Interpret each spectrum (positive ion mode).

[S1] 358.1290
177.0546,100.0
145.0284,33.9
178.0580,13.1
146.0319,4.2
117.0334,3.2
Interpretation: Tentative composition C19H20NO6+. (p = 0.83). Retention 2.8 min.
Peaks:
177.0546 C10H9O3+
145.0284 C9H5O2+

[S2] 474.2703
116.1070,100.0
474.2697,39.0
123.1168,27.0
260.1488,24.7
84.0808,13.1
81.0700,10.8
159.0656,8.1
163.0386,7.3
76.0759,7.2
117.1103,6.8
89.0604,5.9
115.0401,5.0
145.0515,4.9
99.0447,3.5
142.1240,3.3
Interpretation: Tentative composition C23H40NO9+. (p = 0.51). Retention 2.9 min.
Peaks:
474.2697 C23H40NO9+ precursor
260.1488 C12H22NO5+
163.0386 C9H7O3+
159.0656 C7H11O4+
116.1070 C6H14NO+
89.0604 C4H9O2+
84.0808 C5H10N+
81.0700 C6H9+
76.0759 C3H10NO+

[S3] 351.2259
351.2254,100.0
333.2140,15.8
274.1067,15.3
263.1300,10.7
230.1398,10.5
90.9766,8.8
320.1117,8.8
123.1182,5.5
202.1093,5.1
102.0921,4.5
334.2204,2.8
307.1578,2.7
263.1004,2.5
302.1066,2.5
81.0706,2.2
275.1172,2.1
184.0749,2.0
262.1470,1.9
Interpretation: Tentative composition C17H32N2NaO4+. Another ion of the same compound would help confirm this. Retention 2.9 min.

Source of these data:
Species: Zea mays with Bacillus subtilis
Acquired on: Q-Exactive
Preparation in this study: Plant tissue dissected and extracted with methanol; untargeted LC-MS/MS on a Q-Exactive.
Extract: methanol
Material: corn plant tissue
Treatment: Bacillus subtilis inoculation
Project: Corn-Bacillus Interaction V
Keywords: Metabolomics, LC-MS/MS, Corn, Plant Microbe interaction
